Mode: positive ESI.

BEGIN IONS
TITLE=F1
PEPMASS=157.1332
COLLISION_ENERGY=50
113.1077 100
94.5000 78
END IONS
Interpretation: C8H17N2O+; most likely C8H16N2O as [M+H]+. No structure assigned. A better scan would help confirm this. Confidence 0.82. It comes off at 10.7 min.
Annotated peaks: m/z 113.1077 C6H13N2+

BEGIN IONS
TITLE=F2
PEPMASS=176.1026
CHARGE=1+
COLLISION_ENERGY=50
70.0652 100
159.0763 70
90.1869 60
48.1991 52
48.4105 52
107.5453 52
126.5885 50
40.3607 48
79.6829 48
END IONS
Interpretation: C6H14N3O3+; most likely C6H13N3O3 as [M+H]+. No structure assigned. Some main peaks are unassigned, so the spectrum may be mixed. It comes off at 10.7 min.

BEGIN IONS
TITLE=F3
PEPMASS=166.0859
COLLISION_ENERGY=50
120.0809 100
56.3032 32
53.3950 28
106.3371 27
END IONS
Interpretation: C9H12NO2+; most likely C9H11NO2 as [M+H]+. No structure assigned. A better scan would help confirm this. Confidence 0.78. It comes off at 10.7 min.
Annotated peaks: m/z 120.0809 C8H10N+
Ranked candidates for C9H11NO2 [M+H]+: Phenylalanine, NC(Cc1ccccc1)C(=O)O, p=0.13; not listed, p=0.87

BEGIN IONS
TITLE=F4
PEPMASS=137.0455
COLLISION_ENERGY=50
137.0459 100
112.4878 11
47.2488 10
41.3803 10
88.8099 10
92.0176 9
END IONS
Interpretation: The ion is C5H5N4O+. A better scan would help confirm this. It comes off at 10.7 min.

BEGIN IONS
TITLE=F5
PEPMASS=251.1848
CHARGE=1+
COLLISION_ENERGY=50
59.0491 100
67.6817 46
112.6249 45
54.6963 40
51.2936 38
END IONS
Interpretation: The ion is C12H27O5+. A better scan would help confirm this. Some main peaks are unassigned, so the spectrum may be mixed. It comes off at 10.7 min.

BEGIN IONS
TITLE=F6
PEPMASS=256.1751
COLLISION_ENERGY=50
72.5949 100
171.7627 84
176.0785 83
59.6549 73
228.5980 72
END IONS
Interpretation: Best ion formula, uncertain: C10H26NO6+. Another ion of the same compound would help confirm this. Some main peaks are unassigned, so the spectrum may be mixed. It comes off at 10.7 min.

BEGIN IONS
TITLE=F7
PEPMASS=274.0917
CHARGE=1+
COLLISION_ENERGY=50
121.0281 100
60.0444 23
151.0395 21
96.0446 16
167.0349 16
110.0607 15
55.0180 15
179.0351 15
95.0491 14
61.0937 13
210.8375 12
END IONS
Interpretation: Tentatively 5-N-Acetyl-2-deoxy-2,3-didehydro-neuraminic acid, CC(=O)NC1C(O)C=C(C(=O)O)OC1C(O)C(O)CO (C11H17NO8, [M+H-H2O]+). Class: Carboxylic acids and derivatives. Confidence 0.69. It comes off at 10.7 min.
Annotated peaks: m/z 151.0395 C8H7O3+; m/z 121.0281 C7H5O2+; m/z 110.0607 C6H8NO+; m/z 96.0446 C5H6NO+; m/z 95.0491 C6H7O+; m/z 60.0444 C2H6NO+; m/z 55.0180 C3H3O+
Ranked candidates for C11H17NO8 [M+H-H2O]+: 5-N-Acetyl-2-deoxy-2,3-didehydro-neuraminic acid, CC(=O)NC1C(O)C=C(C(=O)O)OC1C(O)C(O)CO, p=0.69; CC(=O)NC1C2CC(O)(OC1C(O)C(O)CO)C(=O)O2, p=0.04; not listed, p=0.27

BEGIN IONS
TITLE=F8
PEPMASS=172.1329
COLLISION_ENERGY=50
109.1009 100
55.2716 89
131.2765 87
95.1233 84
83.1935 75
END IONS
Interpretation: The ion is C9H18NO2+. A better scan would help confirm this. Some main peaks are unassigned, so the spectrum may be mixed. It comes off at 10.7 min.

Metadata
MS platform: Thermo Orbitrap Exploris 240
Run type: pooled QC
Sample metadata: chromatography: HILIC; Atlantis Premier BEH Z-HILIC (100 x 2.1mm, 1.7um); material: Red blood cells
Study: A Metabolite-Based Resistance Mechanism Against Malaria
